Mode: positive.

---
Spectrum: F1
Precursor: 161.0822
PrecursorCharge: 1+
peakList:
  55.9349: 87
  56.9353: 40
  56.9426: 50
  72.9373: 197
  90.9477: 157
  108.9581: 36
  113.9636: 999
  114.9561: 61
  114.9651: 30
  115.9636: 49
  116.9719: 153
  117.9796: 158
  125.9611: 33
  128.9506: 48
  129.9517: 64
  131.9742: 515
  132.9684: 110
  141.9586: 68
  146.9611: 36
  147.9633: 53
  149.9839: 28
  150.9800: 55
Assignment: Likely inorganic or metal-containing ion. RT 0.0 min.

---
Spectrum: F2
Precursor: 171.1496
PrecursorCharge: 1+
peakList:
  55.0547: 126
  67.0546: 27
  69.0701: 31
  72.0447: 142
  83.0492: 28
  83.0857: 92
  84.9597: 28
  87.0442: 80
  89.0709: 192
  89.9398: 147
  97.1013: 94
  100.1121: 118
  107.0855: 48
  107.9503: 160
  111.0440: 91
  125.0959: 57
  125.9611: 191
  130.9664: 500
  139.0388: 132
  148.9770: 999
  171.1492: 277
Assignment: Tentative composition C9H19N2O+. Much of the strong signal is not assigned to this ion. RT 0.1 min.

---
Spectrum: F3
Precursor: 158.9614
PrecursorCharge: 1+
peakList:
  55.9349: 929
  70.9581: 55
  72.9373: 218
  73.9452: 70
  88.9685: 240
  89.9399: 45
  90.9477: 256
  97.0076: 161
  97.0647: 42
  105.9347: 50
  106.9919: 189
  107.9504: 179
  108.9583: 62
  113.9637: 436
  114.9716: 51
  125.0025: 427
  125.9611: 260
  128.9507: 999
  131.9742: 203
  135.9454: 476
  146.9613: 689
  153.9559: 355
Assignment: Likely inorganic or metal-containing ion. RT 0.1 min.

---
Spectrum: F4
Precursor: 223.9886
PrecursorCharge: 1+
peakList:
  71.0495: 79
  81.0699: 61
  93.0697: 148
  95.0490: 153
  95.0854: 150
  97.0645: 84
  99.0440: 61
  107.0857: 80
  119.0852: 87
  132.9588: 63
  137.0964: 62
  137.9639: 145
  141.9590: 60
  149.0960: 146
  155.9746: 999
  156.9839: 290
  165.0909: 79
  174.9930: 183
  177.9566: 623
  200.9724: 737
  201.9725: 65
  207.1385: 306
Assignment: Likely inorganic or metal-containing ion. RT 0.1 min.

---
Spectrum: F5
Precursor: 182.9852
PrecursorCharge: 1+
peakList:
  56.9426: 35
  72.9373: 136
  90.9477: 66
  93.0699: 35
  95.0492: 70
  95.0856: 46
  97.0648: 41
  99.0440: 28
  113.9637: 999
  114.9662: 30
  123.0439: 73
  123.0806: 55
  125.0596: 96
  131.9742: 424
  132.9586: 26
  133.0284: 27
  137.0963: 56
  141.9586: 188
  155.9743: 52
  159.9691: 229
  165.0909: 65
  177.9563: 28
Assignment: Likely inorganic or metal-containing ion. RT 0.1 min.

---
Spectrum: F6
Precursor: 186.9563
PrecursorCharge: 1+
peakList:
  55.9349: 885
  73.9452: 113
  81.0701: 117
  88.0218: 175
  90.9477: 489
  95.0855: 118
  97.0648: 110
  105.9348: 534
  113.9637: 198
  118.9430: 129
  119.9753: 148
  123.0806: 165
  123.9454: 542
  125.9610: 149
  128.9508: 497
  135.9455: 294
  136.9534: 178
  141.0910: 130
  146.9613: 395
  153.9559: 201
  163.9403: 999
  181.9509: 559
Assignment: Likely inorganic or metal-containing ion. RT 0.1 min.

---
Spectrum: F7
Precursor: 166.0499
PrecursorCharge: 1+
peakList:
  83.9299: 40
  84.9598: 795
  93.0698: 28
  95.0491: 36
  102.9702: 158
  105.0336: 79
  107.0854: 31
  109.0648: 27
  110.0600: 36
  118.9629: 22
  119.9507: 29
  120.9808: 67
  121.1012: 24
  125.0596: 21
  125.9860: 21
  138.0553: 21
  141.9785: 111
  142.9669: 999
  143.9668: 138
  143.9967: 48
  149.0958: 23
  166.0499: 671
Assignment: Tentative composition C8H8NO3+. This scan alone may not settle the call. Much of the strong signal is not assigned to this ion. RT 0.1 min.

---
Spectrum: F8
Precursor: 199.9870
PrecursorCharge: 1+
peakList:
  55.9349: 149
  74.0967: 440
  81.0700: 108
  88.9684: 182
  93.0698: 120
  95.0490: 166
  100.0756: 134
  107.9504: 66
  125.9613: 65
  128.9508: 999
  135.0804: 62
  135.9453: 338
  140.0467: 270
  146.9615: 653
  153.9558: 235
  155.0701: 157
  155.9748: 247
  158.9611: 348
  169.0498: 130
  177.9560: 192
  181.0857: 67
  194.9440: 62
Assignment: Likely iron adduct ion: FeC5H8N2O3+. RT 0.1 min.

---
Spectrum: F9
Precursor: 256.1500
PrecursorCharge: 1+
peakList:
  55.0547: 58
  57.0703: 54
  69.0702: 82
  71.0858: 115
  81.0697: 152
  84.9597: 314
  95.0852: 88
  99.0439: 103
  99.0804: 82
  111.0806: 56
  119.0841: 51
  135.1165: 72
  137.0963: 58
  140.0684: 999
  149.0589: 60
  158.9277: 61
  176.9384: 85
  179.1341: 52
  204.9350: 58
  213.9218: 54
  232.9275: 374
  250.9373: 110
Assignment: Small ions: 137.0963 C9H13O+, 71.0858 C5H11+, 69.0702 C5H9+, 57.0703 C4H9+, 55.0547 C4H7+. RT 0.1 min.

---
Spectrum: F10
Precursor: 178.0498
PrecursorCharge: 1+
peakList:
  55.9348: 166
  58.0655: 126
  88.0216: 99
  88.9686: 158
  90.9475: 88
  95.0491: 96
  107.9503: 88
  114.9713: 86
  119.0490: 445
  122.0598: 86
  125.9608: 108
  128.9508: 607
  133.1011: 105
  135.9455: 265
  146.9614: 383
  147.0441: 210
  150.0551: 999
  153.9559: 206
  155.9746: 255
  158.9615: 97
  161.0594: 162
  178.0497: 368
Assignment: Tentative composition C9H8NO3+. RT 0.1 min.

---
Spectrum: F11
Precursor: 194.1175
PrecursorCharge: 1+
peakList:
  58.0656: 175  # C3H8N+
  59.0496: 30  # C3H7O+
  89.0597: 34
  100.0243: 20
  105.0698: 13
  107.0489: 26  # C7H7O+ (C4H9NO lost)
  107.0854: 14
  129.0202: 23
  130.0166: 28
  133.0650: 11
  135.0440: 537  # C8H7O2+ (C3H9N lost)
  135.0804: 17
  136.0475: 45
  138.0660: 34
  149.0598: 17
  170.9731: 15
  194.1175: 999  # C11H16NO2+ precursor
Assignment: [M]+ of C11H16NO2; a weak lead is (4-carboxyphenyl)methyl-trimethylazanium, C[N+](C)(C)Cc1ccc(C(=O)O)cc1 or something close to it. RT 0.2 min.
Structure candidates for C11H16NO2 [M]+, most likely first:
- (4-carboxyphenyl)methyl-trimethylazanium, C[N+](C)(C)Cc1ccc(C(=O)O)cc1 (0.38)
- (3-carboxyphenyl)methyl-trimethylazanium, C[N+](C)(C)Cc1cccc(C(=O)O)c1 (0.06)
- something else (0.56)

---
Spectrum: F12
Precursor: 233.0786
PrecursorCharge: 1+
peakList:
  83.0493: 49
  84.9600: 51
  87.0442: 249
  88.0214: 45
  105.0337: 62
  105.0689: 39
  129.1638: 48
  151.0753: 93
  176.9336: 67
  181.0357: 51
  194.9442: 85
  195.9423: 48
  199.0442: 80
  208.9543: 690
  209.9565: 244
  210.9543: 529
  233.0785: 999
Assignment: Likely inorganic or metal-containing ion. This scan alone may not settle the call. RT 0.2 min.

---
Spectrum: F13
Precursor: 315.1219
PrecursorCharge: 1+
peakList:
  84.9598: 21
  105.0335: 173  # C7H5O+
  149.0598: 999  # C9H9O2+
  150.0632: 103
  190.9884: 70
  200.9729: 72
  218.9837: 537
  219.9848: 152
  258.9635: 26
  262.9601: 23
Assignment: Likely Diethylene glycol dibenzoate, O=C(OCCOCCOC(=O)c1ccccc1)c1ccccc1 or a close isomer (C18H18O5, [M+H]+). RT 0.2 min.
Structure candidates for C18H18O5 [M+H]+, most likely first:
- Diethylene glycol dibenzoate, O=C(OCCOCCOC(=O)c1ccccc1)c1ccccc1 (0.44)
- something else (0.56)

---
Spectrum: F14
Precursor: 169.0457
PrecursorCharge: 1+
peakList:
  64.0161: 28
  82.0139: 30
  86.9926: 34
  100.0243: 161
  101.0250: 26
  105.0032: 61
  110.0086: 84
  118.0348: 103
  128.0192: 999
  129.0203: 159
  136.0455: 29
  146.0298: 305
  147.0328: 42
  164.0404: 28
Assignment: Likely magnesium adduct ion: MgC5H9N2O3+. RT 0.2 min.

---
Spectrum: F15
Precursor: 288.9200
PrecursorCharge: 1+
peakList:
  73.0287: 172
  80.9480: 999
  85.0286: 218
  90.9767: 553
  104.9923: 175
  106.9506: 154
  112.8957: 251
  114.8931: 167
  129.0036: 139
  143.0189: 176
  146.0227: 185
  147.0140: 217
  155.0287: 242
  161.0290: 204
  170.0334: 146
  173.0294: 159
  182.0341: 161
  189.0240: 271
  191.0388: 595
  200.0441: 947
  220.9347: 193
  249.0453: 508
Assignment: Likely inorganic or metal-containing ion. This scan alone may not settle the call. RT 0.2 min.

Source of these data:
Species: Homo sapiens
Instrument: Q Exactive
This injection: extract: ethanol-water (9:1); time: day 3; material: oral cavity swab; method: C18 reverse phase, positive ESI, Q Exactive
